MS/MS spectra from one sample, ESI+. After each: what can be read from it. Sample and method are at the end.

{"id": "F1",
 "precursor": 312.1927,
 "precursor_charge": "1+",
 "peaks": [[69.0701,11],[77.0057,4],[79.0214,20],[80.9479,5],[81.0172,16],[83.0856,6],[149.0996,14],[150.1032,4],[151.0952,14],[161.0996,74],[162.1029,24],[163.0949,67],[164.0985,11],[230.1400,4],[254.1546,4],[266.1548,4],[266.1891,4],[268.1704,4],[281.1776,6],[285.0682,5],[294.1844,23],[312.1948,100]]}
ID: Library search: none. Formula: undetermined. By mass alone: 83.0856 C6H11+, 69.0701 C5H9+. RT = 2.2 min

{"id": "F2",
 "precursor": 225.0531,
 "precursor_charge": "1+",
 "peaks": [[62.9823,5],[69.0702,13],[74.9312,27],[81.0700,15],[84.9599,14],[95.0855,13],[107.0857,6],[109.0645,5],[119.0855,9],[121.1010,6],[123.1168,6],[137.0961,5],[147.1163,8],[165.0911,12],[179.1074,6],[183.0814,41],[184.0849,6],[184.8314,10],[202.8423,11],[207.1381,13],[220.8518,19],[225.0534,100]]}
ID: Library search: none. Formula: undetermined. By mass alone: 81.0700 C6H9+, 69.0702 C5H9+. RT = 2.0 min

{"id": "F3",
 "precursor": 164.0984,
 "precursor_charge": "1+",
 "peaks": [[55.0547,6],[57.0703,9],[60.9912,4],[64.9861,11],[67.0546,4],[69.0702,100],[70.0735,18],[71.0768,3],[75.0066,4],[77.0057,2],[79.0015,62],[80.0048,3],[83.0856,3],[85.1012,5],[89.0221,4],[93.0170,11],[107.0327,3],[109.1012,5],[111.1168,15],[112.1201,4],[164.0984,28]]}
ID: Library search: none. Formula: undetermined. RT = 2.2 min

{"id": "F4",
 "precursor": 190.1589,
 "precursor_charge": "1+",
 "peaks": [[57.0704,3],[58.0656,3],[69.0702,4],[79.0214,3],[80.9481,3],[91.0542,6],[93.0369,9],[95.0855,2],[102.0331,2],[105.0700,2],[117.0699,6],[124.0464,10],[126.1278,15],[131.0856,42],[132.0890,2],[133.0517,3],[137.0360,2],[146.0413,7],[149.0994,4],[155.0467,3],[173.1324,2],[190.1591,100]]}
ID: C13H20N+; most likely C13H19N as [M+H]+. No structure assigned. Confidence 0.85. RT = 2.1 min.
Peak assignments: 57.0704: C4H9+; 58.0656: C3H8N+; 69.0702: C5H9+; 91.0542: C7H7+; 95.0855: C7H11+; 105.0700: C8H9+; 117.0699: C9H9+; 126.1278: C8H16N+; 131.0856: C10H11+; 190.1591: C13H20N+ (precursor)

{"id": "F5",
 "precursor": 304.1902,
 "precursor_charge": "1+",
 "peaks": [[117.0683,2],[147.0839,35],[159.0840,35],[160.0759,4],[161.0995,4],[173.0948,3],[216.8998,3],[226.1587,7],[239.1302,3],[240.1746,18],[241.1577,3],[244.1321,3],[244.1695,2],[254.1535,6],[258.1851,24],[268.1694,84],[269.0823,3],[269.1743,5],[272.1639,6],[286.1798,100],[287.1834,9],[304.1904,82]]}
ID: Best ion formula, uncertain: C18H26NO3+. Confidence 0.84. RT = 2.1 min.
Peak assignments: 160.0759: C10H10NO+; 226.1587: C16H20N+; 240.1746: C17H22N+; 254.1535: C17H20NO+; 258.1851: C17H24NO+; 268.1694: C18H22NO+; 272.1639: C17H22NO2+; 286.1798: C18H24NO2+; 304.1904: C18H26NO3+ (precursor)

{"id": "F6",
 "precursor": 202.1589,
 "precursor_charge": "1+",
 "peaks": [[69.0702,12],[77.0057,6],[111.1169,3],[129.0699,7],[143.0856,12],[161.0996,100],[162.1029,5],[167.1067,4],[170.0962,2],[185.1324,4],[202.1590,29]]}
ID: The ion is C14H20N+. A better scan would help confirm this. Much of the strong signal is not assigned to this ion. RT = 2.1 min

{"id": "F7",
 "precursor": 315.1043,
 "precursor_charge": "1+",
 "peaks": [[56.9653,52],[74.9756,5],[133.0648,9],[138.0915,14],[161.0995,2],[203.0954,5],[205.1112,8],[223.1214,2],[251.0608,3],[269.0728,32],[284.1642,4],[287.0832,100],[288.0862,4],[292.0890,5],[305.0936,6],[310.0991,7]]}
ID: Likely calcium adduct ion: CaC12H23N2O3S+. Confidence 0.63. RT = 2.4 min

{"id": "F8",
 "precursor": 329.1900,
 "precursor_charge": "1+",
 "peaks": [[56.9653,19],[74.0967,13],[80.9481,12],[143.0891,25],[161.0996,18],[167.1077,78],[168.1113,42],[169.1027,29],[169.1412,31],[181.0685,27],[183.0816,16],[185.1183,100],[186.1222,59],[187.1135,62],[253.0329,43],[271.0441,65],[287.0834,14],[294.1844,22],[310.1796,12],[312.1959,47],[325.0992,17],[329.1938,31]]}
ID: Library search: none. Formula: undetermined. By mass alone: 74.0967 C4H12N+. RT = 2.2 min

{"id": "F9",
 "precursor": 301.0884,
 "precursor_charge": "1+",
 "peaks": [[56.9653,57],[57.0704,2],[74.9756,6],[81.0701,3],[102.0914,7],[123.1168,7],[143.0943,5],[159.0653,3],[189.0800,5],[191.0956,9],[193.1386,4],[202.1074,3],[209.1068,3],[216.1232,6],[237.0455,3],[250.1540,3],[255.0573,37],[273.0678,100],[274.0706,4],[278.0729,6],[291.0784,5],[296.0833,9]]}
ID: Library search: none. Formula: undetermined. RT = 2.0 min

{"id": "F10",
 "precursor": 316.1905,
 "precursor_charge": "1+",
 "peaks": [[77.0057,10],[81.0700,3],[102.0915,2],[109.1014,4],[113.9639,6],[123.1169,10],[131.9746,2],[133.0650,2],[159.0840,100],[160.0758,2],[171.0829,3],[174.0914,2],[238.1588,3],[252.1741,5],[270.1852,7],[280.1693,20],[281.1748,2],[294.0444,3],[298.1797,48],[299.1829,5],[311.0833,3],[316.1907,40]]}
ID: C19H26NO3+; most likely C19H25NO3 as [M+H]+. No structure assigned. RT = 2.1 min

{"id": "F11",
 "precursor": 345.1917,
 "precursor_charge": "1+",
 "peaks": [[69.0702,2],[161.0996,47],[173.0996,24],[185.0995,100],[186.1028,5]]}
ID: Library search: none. Tentative formulas, best first: C18H33O2S2+ (88% of fragment height). RT = 2.3 min

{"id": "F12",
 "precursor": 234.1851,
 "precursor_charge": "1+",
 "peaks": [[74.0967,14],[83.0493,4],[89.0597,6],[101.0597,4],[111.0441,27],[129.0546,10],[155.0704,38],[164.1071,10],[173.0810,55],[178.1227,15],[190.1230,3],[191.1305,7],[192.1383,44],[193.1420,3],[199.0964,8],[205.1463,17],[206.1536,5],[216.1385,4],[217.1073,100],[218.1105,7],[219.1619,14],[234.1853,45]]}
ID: C15H24NO+; most likely C15H23NO as [M+H]+. No structure assigned. Much of the strong signal is not assigned to this ion. RT = 2.1 min

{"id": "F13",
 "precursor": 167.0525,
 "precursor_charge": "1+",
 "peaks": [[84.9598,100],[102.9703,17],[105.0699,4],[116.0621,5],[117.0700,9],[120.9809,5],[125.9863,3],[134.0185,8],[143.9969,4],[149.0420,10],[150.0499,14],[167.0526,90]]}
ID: The ion is C9H11OS+. A better scan would help confirm this. Much of the strong signal is not assigned to this ion. RT = 2.0 min

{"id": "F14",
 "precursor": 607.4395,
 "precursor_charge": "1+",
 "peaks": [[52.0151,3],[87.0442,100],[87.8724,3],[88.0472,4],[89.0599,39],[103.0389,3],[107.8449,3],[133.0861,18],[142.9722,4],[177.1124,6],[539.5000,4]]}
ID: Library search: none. Formula: undetermined. By mass alone: 133.0861 C6H13O3+, 89.0599 C4H9O2+, 87.0442 C4H7O2+. RT = 2.4 min

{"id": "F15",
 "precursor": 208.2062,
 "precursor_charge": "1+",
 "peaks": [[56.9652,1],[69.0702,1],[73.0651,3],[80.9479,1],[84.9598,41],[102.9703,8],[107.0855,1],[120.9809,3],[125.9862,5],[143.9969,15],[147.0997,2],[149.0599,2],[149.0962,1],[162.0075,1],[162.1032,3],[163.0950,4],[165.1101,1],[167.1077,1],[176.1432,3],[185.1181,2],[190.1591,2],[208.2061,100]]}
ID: Best ion formula, uncertain: C14H26N+. Another ion of the same compound would help confirm this. RT = 2.1 min

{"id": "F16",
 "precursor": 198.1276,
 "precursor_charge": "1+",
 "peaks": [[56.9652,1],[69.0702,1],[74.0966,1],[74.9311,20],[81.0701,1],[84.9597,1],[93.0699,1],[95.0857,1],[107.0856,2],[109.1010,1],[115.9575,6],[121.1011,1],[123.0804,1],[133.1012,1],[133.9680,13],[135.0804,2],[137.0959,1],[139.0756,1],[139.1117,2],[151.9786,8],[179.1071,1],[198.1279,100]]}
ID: The ion is C14H16N+. A better scan would help confirm this. RT = 2.2 min

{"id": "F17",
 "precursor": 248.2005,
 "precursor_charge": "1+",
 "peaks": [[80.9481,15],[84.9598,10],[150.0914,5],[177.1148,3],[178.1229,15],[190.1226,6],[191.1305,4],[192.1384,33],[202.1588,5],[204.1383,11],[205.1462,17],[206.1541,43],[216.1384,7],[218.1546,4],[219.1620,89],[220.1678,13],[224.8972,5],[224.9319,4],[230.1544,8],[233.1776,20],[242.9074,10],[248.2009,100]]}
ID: C16H26NO+; most likely C16H25NO as [M+H]+. No structure assigned. Confidence 0.88. RT = 2.2 min.
Peak assignments: 150.0914: C9H12NO+; 178.1229: C11H16NO+; 190.1226: C12H16NO+; 192.1384: C12H18NO+; 202.1588: C14H20N+; 204.1383: C13H18NO+; 205.1462: C13H19NO+•; 206.1541: C13H20NO+; 218.1546: C14H20NO+; 219.1620: C14H21NO+•; 233.1776: C15H23NO+•; 248.2009: C16H26NO+ (precursor)

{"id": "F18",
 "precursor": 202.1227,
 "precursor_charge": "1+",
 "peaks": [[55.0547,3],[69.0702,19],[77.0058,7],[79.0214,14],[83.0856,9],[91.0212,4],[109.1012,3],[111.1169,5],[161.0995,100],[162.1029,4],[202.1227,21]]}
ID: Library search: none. Formula: undetermined. By mass alone: 83.0856 C6H11+, 69.0702 C5H9+. RT = 2.2 min

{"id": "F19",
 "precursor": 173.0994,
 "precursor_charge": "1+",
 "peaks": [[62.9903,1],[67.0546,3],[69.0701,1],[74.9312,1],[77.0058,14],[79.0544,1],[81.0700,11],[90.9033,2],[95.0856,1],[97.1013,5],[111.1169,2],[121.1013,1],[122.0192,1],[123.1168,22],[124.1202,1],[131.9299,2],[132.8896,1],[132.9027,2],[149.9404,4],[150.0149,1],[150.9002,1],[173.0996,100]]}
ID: C9H17OS+; most likely C9H16OS as [M+H]+. No structure assigned. Confidence 0.88. RT = 2.1 min.
Peak assignments: 62.9903: CH3OS+; 67.0546: C5H7+; 69.0701: C5H9+; 77.0058: C2H5OS+; 81.0700: C6H9+; 97.1013: C7H13+; 111.1169: C8H15+; 123.1168: C9H15+; 173.0996: C9H17OS+ (precursor)

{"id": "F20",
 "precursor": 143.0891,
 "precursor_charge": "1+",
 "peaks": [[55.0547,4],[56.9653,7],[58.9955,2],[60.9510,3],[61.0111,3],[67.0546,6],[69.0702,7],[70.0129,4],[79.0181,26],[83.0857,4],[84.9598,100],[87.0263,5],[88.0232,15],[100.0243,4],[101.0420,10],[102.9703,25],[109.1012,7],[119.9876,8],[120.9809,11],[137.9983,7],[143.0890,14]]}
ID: The ion is C8H15S+. Another ion of the same compound would help confirm this. Much of the strong signal is not assigned to this ion. RT = 2.2 min

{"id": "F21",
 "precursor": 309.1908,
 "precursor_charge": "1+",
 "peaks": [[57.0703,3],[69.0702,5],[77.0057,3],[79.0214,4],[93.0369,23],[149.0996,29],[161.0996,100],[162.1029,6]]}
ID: The ion is C14H29O7+. Another ion of the same compound would help confirm this. Much of the strong signal is not assigned to this ion. RT = 2.1 min

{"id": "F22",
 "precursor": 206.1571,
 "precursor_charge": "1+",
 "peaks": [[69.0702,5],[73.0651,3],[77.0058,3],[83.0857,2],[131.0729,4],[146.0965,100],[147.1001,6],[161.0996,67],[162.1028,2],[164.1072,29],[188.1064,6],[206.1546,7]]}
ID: Best ion formula, uncertain: C10H24NOS+. Another ion of the same compound would help confirm this. Much of the strong signal is not assigned to this ion. RT = 2.1 min

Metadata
Source given for the study: environmental samples
MS platform: Q Exactive
Preparation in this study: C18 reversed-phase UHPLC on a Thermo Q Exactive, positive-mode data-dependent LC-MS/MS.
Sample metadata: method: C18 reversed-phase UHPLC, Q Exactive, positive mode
Data set: EMP 500 Metabolomics
